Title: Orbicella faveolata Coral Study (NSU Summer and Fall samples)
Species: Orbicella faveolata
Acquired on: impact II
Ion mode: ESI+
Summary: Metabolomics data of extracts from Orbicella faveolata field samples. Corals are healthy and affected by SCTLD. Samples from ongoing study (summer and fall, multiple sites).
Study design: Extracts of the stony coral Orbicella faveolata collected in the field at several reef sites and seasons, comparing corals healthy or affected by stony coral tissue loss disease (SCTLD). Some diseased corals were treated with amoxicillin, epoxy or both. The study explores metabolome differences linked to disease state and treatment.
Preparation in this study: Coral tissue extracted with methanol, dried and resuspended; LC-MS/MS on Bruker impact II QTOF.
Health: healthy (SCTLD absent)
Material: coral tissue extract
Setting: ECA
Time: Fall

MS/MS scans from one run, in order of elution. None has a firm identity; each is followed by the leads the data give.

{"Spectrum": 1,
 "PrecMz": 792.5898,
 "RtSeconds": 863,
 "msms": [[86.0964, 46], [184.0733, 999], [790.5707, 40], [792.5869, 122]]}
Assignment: Likely formula C46H82NO7P ([M+H]+, ion C46H83NO7P+). Class: Glycerophospholipids.
Peak assignments: 86.0964 C5H12N+ | 792.5869 C46H83NO7P+ (precursor)

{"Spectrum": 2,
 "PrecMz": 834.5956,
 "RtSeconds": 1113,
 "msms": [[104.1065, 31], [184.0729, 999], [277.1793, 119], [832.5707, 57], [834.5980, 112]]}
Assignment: Likely formula C48H84NO8P ([M+H]+, ion C48H85NO8P+).
Peak assignments: 277.1793 C17H25O3+ | 834.5980 C48H85NO8P+ (precursor)

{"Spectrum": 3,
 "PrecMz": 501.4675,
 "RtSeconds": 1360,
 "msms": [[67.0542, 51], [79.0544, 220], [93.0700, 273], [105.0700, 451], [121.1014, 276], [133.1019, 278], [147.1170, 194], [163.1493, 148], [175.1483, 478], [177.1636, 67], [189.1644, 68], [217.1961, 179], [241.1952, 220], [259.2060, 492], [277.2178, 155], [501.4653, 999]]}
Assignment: [M+H]+ of C34H60O2; a weak lead is hexadecyl (6Z,9Z,12Z,15Z)-octadeca-6,9,12,15-tetraenoate, CCC=CCC=CCC=CCC=CCCCCC(=O)OCCCCCCCCCCCCCCCC or something close to it.
Candidates for C34H60O2 [M+H]+, with the chance of each: hexadecyl (6Z,9Z,12Z,15Z)-octadeca-6,9,12,15-tetraenoate, CCC=CCC=CCC=CCC=CCCCCC(=O)OCCCCCCCCCCCCCCCC, p=55% | tetradecyl (5Z,8Z,11Z,14Z)-icosa-5,8,11,14-tetraenoate, CCCCCC=CCC=CCC=CCC=CCCCC(=O)OCCCCCCCCCCCCCC, p=4% | none of these, p=41%
Peak assignments: 67.0542 C5H7+ | 79.0544 C6H7+ | 93.0700 C7H9+ | 105.0700 C8H9+ | 121.1014 C9H13+ | 133.1019 C10H13+ | 147.1170 C11H15+ | 175.1483 C13H19+ | 177.1636 C13H21+ | 189.1644 C14H21+ | 217.1961 C16H25+ | 241.1952 C18H25+ | 259.2060 C18H27O+ | 277.2178 C18H29O2+ | 501.4653 C34H61O2+ (precursor)

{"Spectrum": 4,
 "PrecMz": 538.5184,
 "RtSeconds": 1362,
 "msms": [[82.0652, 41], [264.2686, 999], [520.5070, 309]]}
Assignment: Likely formula C34H67NO3 ([M+H]+, ion C34H68NO3+).
Peak assignments: 82.0652 C5H8N+ | 264.2686 C18H34N+ | 520.5070 C34H66NO2+ (loss of H2O)

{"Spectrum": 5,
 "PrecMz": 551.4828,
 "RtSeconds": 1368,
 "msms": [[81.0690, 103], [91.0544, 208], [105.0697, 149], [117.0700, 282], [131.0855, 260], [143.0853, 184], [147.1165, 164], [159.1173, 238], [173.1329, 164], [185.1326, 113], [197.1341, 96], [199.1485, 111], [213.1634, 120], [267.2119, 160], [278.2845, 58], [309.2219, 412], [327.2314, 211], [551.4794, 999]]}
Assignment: Ranked ion formulas (unconfirmed): C38H63O2+, score 0.87. Assuming C38H63O2+: fragment formulas: 327.2314 C22H31O2+, 309.2219 C22H29O+, 267.2119 C20H27+, 213.1634 C16H21+, 199.1485 C15H19+, 185.1326 C14H17+, 173.1329 C13H17+, 159.1173 C12H15+, 147.1165 C11H15+, 143.0853 C11H11+, 131.0855 C10H11+, 117.0700 C9H9+, 105.0697 C8H9+, 91.0544 C7H7+, 81.0690 C6H9+.

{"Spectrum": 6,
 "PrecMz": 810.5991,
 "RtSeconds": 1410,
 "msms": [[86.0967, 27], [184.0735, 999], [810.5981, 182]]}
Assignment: Likely formula C46H84NO8P ([M+H]+, ion C46H85NO8P+).

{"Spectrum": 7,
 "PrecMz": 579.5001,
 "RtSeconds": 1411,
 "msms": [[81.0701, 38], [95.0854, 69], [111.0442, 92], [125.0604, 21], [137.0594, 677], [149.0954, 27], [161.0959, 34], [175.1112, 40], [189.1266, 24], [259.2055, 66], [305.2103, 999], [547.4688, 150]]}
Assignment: By mass alone: 95.0854 C7H11+. Ranked ion formulas (unconfirmed): C36H67O5+, score 0.33.

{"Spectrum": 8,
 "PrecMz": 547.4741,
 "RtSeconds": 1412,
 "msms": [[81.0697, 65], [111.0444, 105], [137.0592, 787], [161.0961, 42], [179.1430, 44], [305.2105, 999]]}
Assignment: By mass alone: 111.0444 C6H7O2+, 81.0697 C6H9+. Ranked ion formulas (unconfirmed): C35H63O4+, score 0.40.
